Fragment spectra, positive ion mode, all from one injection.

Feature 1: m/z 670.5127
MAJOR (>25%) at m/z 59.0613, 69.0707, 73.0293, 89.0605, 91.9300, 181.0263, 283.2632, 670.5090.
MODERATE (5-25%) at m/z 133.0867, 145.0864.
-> [M+NH4]+ of C34H68O11; a weak lead is CCCCCCCCCCCCCCCC(=O)OCCOCCOCCOCCOCCOCCOCCOCCOCCO or something close to it. Likely class: Fatty Acyls. Confidence 0.52. tR 304 s.
Fragment ions: 69.0707 = C5H9+; 73.0293 = C3H5O2+; 89.0605 = C4H9O2+; 133.0867 = C6H13O3+; 145.0864 = C7H13O3+; 283.2632 = C18H35O2+; 670.5090 = C34H72NO11+ precursor
Candidates for C34H68O11 [M+NH4]+, with the chance of each: CCCCCCCCCCCCCCCC(=O)OCCOCCOCCOCCOCCOCCOCCOCCOCCO: 52%; something else: 48%

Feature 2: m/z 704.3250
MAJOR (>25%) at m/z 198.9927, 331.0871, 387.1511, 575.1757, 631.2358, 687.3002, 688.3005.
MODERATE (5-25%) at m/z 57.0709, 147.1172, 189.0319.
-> Losses from the precursor: NH3 to 687.3002. Fragments with one fitting formula: 57.0709 C4H9+. tR 311 s.

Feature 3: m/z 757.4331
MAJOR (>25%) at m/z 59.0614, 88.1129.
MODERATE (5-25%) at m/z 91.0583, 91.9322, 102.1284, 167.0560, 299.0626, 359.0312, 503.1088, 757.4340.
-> Fragments with one fitting formula: 102.1284 C6H16N+, 88.1129 C5H14N+, 59.0614 C2H7N2+. tR 322 s.

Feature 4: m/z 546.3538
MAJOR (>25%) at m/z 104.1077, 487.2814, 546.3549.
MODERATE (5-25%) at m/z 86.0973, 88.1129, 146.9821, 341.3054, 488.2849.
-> Likely formula C26H54NO7P ([M+Na]+, ion C26H54NNaO7P+). Confidence 0.99. tR 316 s.
Fragment ions: 86.0973 = C5H12N+; 88.1129 = C5H14N+; 104.1077 = C5H14NO+; 146.9821 = C2H5NaO4P+; 341.3054 = C21H41O3+; 487.2814 = C23H45NaO7P+ loss of C3H9N; 546.3549 = C26H54NNaO7P+ precursor

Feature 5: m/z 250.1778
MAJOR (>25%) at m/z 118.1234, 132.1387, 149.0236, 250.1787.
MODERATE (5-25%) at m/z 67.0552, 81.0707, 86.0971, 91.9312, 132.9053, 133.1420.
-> Composition C13H25NNaO2+; not identified further. This ion alone may not settle the call. tR 318 s.

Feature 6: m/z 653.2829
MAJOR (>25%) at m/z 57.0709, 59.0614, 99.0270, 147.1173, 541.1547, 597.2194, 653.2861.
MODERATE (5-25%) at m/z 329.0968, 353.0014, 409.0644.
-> Fragments with one fitting formula: 59.0614 C2H7N2+, 57.0709 C4H9+. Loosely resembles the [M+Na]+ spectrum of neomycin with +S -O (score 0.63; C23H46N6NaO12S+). tR 310 s.

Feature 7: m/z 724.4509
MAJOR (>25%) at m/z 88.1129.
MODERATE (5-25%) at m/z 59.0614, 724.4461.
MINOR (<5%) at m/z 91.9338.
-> Fragments with one fitting formula: 88.1129 C5H14N+, 59.0614 C2H7N2+. Formula candidates: C39H63N3NaO8+ 0.09. tR 305 s.

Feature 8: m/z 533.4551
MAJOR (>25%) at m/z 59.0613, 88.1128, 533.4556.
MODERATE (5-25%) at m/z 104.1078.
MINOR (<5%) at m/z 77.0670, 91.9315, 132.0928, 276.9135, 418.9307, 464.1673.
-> Composition C32H62NaO4+; not identified further. This ion alone may not settle the call. Much of the strong signal is not assigned to this ion. tR 306 s.

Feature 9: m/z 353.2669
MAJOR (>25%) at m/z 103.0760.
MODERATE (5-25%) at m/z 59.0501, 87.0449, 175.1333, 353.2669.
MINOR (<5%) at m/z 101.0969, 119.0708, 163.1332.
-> Fragments with one fitting formula: 87.0449 C4H7O2+, 59.0501 C3H7O+. Formula candidates: C21H37O4+ 0.48. tR 315 s.

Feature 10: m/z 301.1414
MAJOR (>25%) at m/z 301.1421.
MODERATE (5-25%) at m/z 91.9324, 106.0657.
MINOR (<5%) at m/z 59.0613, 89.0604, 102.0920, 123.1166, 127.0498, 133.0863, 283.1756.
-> Fragments with one fitting formula: 106.0657 C7H8N+, 89.0604 C4H9O2+, 59.0613 C2H7N2+. Possible markers: 89.0604 (polyethylene glycol unit). tR 322 s.

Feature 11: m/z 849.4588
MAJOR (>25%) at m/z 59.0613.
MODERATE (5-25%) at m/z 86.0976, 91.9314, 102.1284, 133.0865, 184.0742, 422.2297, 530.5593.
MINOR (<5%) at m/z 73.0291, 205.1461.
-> Fragments with one fitting formula: 102.1284 C6H16N+, 86.0976 C5H12N+, 59.0613 C2H7N2+. tR 313 s.

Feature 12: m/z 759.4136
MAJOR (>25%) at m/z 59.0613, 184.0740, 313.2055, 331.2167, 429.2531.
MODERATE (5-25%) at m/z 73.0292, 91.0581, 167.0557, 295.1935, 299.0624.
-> Fragments with one fitting formula: 73.0292 C3H5O2+, 59.0613 C2H7N2+. tR 314 s.

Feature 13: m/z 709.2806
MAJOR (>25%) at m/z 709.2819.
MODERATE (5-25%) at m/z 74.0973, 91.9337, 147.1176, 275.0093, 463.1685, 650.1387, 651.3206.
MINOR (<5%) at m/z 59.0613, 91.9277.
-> Fragments with one fitting formula: 147.1176 C11H15+, 74.0973 C4H12N+, 59.0613 C2H7N2+. tR 316 s.

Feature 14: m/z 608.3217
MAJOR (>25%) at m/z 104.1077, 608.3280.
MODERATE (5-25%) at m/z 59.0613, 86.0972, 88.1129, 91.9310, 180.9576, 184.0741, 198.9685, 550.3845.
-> Fragments with one fitting formula: 104.1077 C5H14NO+, 88.1129 C5H14N+, 86.0972 C5H12N+, 59.0613 C2H7N2+. Possible markers: 104.1077 (choline). tR 306 s.

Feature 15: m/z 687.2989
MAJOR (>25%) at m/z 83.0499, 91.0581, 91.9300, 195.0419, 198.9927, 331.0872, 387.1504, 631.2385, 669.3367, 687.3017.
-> Losses from the precursor: C4H8 to 631.2385. tR 311 s.

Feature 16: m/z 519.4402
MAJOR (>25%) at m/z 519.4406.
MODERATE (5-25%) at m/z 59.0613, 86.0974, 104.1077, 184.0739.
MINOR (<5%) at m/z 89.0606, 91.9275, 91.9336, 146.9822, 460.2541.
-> Fragments with one fitting formula: 104.1077 C5H14NO+, 89.0606 C4H9O2+, 86.0974 C5H12N+, 59.0613 C2H7N2+. Possible markers: 104.1077 (choline). tR 315 s.

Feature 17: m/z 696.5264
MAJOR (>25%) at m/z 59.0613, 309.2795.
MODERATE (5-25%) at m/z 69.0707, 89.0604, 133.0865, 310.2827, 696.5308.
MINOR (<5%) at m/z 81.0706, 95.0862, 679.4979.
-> [M+NH4]+ of C36H70O11; a weak lead is CCCCCCCCC=CCCCCCCCC(=O)OCCOCCOCCOCCOCCOCCOCCOCCOCCO or something close to it. Confidence 0.63. tR 310 s.
Fragment ions: 69.0707 = C5H9+; 81.0706 = C6H9+; 89.0604 = C4H9O2+; 95.0862 = C7H11+; 133.0865 = C6H13O3+; 309.2795 = C20H37O2+; 679.4979 = C36H71O11+ loss of NH3; 696.5308 = C36H74NO11+ precursor
Candidates for C36H70O11 [M+NH4]+, with the chance of each: CCCCCCCCC=CCCCCCCCC(=O)OCCOCCOCCOCCOCCOCCOCCOCCOCCO: 63%; something else: 37%

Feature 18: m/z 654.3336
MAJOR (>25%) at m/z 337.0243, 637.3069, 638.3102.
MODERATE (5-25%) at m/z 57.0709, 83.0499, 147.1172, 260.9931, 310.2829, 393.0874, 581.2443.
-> Tentatively CC(C)(C)c1ccc(OP2(=O)OCC3(CO2)COP(=O)(Oc2ccc(C(C)(C)C)cc2C(C)(C)C)OC3)c(C(C)(C)C)c1 (C33H50O8P2, [M+NH4]+). Confidence 0.62. tR 315 s.
Fragment ions: 57.0709 = C4H9+; 83.0499 = C5H7O+; 147.1172 = C11H15+; 260.9931 = C5H11O8P2+; 393.0874 = C15H23O8P2+; 581.2443 = C29H43O8P2+ loss of C4H11N; 637.3069 = C33H51O8P2+ loss of NH3
Candidates for C33H50O8P2 [M+NH4]+, with the chance of each: CC(C)(C)c1ccc(OP2(=O)OCC3(CO2)COP(=O)(Oc2ccc(C(C)(C)C)cc2C(C)(C)C)OC3)c(C(C)(C)C)c1: 62%; something else: 38%

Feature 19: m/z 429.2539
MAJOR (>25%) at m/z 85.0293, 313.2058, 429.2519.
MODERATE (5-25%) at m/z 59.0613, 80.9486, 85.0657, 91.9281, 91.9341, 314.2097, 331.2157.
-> Fragments with one fitting formula: 85.0293 C4H5O2+, 59.0613 C2H7N2+. tR 314 s.

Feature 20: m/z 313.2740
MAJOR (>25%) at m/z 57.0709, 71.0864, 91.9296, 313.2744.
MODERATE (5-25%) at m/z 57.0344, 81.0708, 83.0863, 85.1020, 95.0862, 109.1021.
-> Probably MG 16:0, C19H38O4, as [M+H-H2O]+. Confidence 0.89. tR 313 s.
Fragment ions: 57.0344 = C3H5O+; 57.0709 = C4H9+; 71.0864 = C5H11+; 81.0708 = C6H9+; 83.0863 = C6H11+; 85.1020 = C6H13+; 95.0862 = C7H11+; 109.1021 = C8H13+; 313.2744 = C19H37O3+ precursor

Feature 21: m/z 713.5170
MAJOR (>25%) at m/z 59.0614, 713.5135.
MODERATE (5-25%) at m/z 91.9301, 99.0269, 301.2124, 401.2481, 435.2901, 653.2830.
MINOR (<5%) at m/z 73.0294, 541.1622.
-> Fragments with one fitting formula: 73.0294 C3H5O2+, 59.0614 C2H7N2+. tR 314 s.

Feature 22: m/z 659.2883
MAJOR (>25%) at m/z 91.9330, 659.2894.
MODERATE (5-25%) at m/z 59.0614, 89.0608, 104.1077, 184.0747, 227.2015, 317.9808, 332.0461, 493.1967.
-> Ion formula probably C33H50NaO8P2+. This ion alone may not settle the call. tR 316 s.

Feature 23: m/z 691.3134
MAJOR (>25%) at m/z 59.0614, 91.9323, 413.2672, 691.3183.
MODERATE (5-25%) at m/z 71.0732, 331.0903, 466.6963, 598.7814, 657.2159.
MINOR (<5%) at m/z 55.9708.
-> Ion formula probably C34H54NaO9P2+. This ion alone may not settle the call. tR 311 s.

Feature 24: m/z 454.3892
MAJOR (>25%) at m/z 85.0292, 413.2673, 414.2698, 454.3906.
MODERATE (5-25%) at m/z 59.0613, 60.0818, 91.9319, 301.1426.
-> Ion formula probably C27H52NO4+. Much of the strong signal is not assigned to this ion. tR 303 s.

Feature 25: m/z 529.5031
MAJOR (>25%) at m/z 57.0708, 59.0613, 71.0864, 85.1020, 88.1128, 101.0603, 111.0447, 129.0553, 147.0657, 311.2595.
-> Composition C32H66NO4+; not identified further. What was isolated is the M+1 isotope of that ion. Confidence 0.94. tR 307 s.

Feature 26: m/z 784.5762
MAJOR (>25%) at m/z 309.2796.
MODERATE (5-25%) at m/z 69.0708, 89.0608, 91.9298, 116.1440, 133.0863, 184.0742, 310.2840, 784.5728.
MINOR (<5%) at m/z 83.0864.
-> Likely formula C40H78O13 ([M+NH4]+, ion C40H82NO13+). A better scan would help confirm this. Confidence 0.90. tR 301 s.
Fragment ions: 69.0708 = C5H9+; 83.0864 = C6H11+; 89.0608 = C4H9O2+; 133.0863 = C6H13O3+; 309.2796 = C20H37O2+
Candidates for C40H78O13 [M+NH4]+, with the chance of each: CCCCCCCCC=CCCCCCCCC(=O)OCCOCCOCCOCCOCCOCCOCCOCCOCCOCCOCCO (in silico): 16%; something else: 84%

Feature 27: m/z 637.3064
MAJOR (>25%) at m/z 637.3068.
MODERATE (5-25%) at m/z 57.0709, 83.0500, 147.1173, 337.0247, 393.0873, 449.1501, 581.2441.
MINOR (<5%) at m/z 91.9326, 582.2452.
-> Ion formula probably C33H51O8P2+. Confidence 0.51. tR 316 s.
Fragment ions: 57.0709 = C4H9+; 83.0500 = C5H7O+; 147.1173 = C11H15+; 393.0873 = C15H23O8P2+; 449.1501 = C19H31O8P2+; 581.2441 = C29H43O8P2+ loss of C4H8; 637.3068 = C33H51O8P2+ precursor

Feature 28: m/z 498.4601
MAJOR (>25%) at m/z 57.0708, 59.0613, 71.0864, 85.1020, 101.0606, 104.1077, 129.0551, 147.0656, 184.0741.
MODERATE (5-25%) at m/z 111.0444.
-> Fragments with one fitting formula: 104.1077 C5H14NO+, 85.1020 C6H13+, 71.0864 C5H11+, 59.0613 C2H7N2+, 57.0708 C4H9+. Possible markers: 104.1077 (choline). tR 304 s.

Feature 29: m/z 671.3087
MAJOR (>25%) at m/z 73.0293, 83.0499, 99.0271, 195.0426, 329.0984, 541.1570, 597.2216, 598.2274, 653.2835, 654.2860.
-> Losses from the precursor: NH3 to 654.2860. Fragments with one fitting formula: 73.0293 C3H5O2+. Formula candidates: C34H47N4O8S+ 0.10. tR 310 s.

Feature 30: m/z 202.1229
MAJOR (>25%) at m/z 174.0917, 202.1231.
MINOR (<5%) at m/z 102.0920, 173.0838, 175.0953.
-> Tentatively 6-ethoxy-2,4-dimethylquinoline, CCOc1ccc2nc(C)cc(C)c2c1 (C13H15NO, [M+H]+). Confidence 0.66. tR 319 s.
Fragment ions: 174.0917 = C11H12NO+ loss of C2H4; 202.1231 = C13H16NO+ precursor
Candidates for C13H15NO [M+H]+, with the chance of each: 6-ethoxy-2,4-dimethylquinoline, CCOc1ccc2nc(C)cc(C)c2c1: 66%; something else: 34%

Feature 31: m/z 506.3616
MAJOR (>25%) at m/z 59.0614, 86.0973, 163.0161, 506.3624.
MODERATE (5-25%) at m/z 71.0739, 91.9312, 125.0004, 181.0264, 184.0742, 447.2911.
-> Ion formula probably C26H53NO6P+. A better scan would help confirm this. Confidence 0.80. tR 320 s.
Fragment ions: 86.0973 = C5H12N+; 125.0004 = C2H6O4P+; 163.0161 = C5H8O4P+; 181.0264 = C5H10O5P+; 184.0742 = C5H15NO4P+; 447.2911 = C23H44O6P+ loss of C3H9N; 506.3624 = C26H53NO6P+ precursor

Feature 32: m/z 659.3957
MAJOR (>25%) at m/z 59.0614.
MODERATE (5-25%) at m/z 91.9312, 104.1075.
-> Fragments with one fitting formula: 104.1075 C5H14NO+, 59.0614 C2H7N2+. tR 304 s.

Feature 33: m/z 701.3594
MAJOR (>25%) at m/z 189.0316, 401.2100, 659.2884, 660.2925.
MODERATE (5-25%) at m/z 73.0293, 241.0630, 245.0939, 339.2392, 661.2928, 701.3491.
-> Ion formula probably C35H59O10P2+. A better scan would help confirm this. Much of the strong signal is not assigned to this ion. tR 314 s.

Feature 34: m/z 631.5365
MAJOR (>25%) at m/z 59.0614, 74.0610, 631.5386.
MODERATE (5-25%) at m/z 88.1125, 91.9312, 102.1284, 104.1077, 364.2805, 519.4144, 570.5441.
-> Fragments with one fitting formula: 104.1077 C5H14NO+, 102.1284 C6H16N+, 88.1125 C5H14N+, 74.0610 C3H8NO+, 59.0614 C2H7N2+. Possible markers: 104.1077 (choline). tR 307 s.

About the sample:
Sample origin: Homo sapiens
Acquired on: Q-Exactive
Preparation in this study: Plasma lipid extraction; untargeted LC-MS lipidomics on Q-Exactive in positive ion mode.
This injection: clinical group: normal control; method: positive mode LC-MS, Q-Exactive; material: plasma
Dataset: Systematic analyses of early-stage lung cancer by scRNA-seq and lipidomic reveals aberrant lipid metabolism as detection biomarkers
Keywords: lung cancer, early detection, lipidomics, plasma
